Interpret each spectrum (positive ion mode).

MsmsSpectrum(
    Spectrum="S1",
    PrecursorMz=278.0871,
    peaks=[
    (202.0599,999),
    (260.0765,972,"C10H14NO7+ loss of H2O"),
    (278.0876,867,"C10H16NO8+ precursor"),
    (134.0450,390,"C4H8NO4+"),
    (97.0288,320,"C5H5O2+"),
    (212.0550,309,"C9H10NO5+ loss of CH6O3"),
    (112.0394,157,"C5H6NO2+"),
    (146.0450,126,"C5H8NO4+"),
    (88.0393,74,"C3H6NO2+"),
    (98.9753,71),
    (69.0338,70,"C4H5O+"),
    (187.0547,68),
    (100.0390,64,"C4H6NO2+"),
    (86.0236,57,"C3H4NO2+")
]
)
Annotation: Composition C10H16NO8+; not identified further. Class: Carboxylic acids and derivatives. Retention 1.4 min.
Ranked candidates for C10H17NO9 [M+H-H2O]+: O=CC(NC(CC(=O)O)C(=O)O)C(O)C(O)C(O)CO 0.06; O=C(O)CC(NCC(=O)C(O)C(O)C(O)CO)C(=O)O 0.05; none of these 0.89

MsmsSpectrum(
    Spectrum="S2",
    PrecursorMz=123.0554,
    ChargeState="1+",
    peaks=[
    (123.0555,999,"C6H7N2O+ precursor"),
    (80.0498,172,"C5H6N+ loss of HNCO"),
    (106.0290,149,"C6H4NO+ loss of NH3"),
    (78.0341,70,"C5H4N+ loss of CH3NO"),
    (100.0244,68),
    (96.0445,30,"C5H6NO+ loss of HCN"),
    (118.0358,16),
    (95.0493,15)
]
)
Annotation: [M+H]+ of C6H6N2O; best candidate, uncertain: Nicotinamide, NC(=O)c1cccnc1. Class: Pyridines and derivatives. Retention 1.5 min.
Ranked candidates for C6H6N2O [M+H]+: Nicotinamide, NC(=O)c1cccnc1 0.66; Isonicotinamide, NC(=O)c1ccncc1 0.05; none of these 0.29

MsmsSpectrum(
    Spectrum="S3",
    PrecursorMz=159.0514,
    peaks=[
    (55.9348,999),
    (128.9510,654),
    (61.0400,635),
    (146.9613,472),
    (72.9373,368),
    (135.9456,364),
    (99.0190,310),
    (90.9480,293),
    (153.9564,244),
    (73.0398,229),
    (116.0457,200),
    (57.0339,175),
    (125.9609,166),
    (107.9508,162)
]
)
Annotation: Likely formula C4H6N4O3 ([M+H]+, ion C4H7N4O3+). Much of the strong signal is not assigned to this ion. Retention 1.5 min.

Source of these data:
Sample origin: Camellia sinensis
Mass spectrometer: Thermo Q-Exactive Focus
Preparation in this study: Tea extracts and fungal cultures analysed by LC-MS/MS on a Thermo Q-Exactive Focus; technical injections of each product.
Sample: material: dark tea leaves
Data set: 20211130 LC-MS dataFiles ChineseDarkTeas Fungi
